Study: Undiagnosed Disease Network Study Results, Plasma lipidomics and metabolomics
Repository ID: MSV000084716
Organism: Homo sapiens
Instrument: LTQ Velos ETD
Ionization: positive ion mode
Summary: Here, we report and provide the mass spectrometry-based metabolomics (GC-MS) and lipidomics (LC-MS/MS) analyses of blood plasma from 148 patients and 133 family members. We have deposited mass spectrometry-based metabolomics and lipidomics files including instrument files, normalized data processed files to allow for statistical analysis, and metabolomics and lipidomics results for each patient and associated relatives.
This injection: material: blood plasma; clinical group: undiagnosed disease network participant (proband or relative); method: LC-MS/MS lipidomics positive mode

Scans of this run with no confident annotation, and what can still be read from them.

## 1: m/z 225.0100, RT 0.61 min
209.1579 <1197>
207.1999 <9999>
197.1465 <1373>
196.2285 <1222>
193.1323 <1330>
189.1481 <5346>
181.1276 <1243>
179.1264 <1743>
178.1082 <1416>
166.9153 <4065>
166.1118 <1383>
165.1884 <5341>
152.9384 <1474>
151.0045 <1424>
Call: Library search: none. No formula scored well.

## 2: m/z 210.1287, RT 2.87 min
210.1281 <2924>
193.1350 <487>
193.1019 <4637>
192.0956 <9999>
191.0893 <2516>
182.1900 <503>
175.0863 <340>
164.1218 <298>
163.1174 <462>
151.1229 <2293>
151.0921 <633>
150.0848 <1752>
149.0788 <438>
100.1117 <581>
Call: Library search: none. No formula scored well. Fragments with one fitting formula: 100.1117 C6H14N+.

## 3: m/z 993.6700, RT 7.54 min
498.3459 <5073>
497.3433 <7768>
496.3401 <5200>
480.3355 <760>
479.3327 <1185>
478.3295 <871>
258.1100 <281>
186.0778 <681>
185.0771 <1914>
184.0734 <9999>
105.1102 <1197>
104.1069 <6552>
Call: Ion formula probably C48H101N2O14P2+. What was isolated is the M+2 isotope of that ion. Estimated probability 0.61.

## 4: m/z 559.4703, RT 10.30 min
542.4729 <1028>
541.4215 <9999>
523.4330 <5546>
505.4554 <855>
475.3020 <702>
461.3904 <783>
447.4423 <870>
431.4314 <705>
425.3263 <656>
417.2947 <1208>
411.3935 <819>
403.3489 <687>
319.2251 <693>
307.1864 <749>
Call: Ion formula probably C36H63O4+. A better scan would help confirm this. Much of the strong signal is not assigned to this ion.

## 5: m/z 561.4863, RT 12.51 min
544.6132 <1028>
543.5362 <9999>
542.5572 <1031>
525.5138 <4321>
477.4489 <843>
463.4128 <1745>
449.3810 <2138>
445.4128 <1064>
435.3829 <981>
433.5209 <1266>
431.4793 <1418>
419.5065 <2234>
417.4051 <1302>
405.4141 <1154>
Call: Composition C36H65O4+; not identified further. A better scan would help confirm this. Much of the strong signal is not assigned to this ion.

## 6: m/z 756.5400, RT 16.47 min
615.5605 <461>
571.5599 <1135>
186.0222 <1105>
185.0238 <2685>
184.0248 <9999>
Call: Ion formula probably C39H80KN3O6P+. Another ion of the same compound would help confirm this.

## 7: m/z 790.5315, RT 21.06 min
790.5283 <792> C43H78NNaO8P+ (precursor)
747.4933 <1354> C41H73NaO8P+
667.5262 <350>
649.5160 <9999> C41H70NaO4+
627.5347 <2489>
463.2217 <497> C23H37NaO6P+
443.2537 <351>
341.3049 <970> C21H41O3+
186.0779 <1515>
185.0770 <1747>
184.0733 <5131>
164.0084 <4074> C2H8NNaO4P+
145.9978 <275>
120.9661 <2119>
Call: Ion formula probably C43H78NNaO8P+. Another ion of the same compound would help confirm this. Estimated probability 0.55.

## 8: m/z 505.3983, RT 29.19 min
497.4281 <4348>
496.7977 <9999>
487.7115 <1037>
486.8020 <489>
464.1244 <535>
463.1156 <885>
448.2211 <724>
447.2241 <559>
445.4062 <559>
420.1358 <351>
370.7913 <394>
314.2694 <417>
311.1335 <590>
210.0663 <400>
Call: Ion formula probably C30H53N2O4+. A better scan would help confirm this. Much of the strong signal is not assigned to this ion.
